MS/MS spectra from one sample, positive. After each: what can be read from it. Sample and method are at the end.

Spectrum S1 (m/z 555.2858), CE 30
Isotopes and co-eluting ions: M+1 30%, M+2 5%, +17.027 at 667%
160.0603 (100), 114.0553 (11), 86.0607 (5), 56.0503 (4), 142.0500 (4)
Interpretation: [M+H]+ of C22H42N4O12; best candidate, uncertain: [N-]=[N+]=NCCOCCOCCOCCOCCOCCOCCOCCOCCNC(=O)COCC(=O)O. Likely class: Carboxylic acids and derivatives. (p = 0.64). It comes off at 592 s.
Possible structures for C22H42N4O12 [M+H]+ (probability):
  [N-]=[N+]=NCCOCCOCCOCCOCCOCCOCCOCCOCCNC(=O)COCC(=O)O, p=64%
  other, p=36%

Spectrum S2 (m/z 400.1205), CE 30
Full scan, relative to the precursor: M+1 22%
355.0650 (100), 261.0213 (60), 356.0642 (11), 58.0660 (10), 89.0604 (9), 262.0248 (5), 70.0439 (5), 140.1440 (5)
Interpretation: Precursor loses C2H7N to 355.0650. Small ions: 89.0604 C4H9O2+. It comes off at 594 s.

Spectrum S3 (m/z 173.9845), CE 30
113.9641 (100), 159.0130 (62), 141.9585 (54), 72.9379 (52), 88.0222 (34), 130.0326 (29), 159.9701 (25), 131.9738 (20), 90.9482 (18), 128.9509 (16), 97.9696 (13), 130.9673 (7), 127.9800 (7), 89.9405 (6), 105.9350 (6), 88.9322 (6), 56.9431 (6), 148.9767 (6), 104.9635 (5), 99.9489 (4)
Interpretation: Likely inorganic or metal-containing ion. (p = 0.80). It comes off at 595 s.

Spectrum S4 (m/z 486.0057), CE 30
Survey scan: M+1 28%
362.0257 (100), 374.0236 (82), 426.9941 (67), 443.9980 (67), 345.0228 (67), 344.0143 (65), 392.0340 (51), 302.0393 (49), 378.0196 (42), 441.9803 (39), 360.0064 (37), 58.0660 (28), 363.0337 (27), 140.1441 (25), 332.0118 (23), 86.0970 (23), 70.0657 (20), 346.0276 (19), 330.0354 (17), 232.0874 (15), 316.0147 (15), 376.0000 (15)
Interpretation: Precursor loses C2H2O to 443.9980. Small ions: 140.1441 C9H18N+, 86.0970 C5H12N+, 70.0657 C4H8N+. It comes off at 595 s.

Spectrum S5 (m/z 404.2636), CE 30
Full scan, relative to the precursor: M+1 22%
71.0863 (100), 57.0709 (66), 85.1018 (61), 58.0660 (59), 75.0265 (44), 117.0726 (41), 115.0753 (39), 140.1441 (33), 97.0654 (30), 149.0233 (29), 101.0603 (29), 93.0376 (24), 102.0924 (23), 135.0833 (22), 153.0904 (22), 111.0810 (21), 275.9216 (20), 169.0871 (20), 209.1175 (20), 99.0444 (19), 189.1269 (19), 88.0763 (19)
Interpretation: Best ion formula, uncertain: C20H38NO7+. This scan alone may not settle the call. (p = 0.80). It comes off at 593 s.

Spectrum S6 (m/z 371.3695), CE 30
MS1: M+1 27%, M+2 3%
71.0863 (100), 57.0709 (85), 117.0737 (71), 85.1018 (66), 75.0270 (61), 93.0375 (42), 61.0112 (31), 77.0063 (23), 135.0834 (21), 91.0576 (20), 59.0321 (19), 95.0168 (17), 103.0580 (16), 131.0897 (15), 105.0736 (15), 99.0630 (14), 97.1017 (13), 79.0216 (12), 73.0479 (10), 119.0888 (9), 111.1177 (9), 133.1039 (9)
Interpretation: Small ions: 111.1177 C8H15+, 97.1017 C7H13+, 85.1018 C6H13+, 71.0863 C5H11+. It comes off at 592 s.

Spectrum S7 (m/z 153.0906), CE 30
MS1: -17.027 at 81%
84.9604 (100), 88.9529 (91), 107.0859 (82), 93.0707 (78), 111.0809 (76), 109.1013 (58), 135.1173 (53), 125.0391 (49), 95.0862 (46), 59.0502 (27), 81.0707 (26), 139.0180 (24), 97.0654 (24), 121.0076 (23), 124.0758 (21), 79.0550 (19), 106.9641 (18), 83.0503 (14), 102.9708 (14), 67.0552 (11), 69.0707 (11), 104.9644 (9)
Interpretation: Likely formula C9H12O2 ([M+H]+, ion C9H13O2+). (p = 0.71). It comes off at 595 s.

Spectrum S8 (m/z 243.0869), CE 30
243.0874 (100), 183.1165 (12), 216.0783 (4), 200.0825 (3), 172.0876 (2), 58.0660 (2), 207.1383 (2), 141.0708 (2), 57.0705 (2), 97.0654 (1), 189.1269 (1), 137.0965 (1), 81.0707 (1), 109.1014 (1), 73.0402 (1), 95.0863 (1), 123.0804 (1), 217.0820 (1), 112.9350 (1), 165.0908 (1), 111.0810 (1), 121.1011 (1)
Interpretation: Ion formula C12H11N4O2+; adduct and structure open. It comes off at 595 s.

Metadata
Source: Homo sapiens
Acquired on: Agilent 6545 QTOF
Strain: MDA-MB-231
Extract: 80% methanol
Material: breast cancer cells
Genotype: KDM2B knockdown (shKDM2B)
Run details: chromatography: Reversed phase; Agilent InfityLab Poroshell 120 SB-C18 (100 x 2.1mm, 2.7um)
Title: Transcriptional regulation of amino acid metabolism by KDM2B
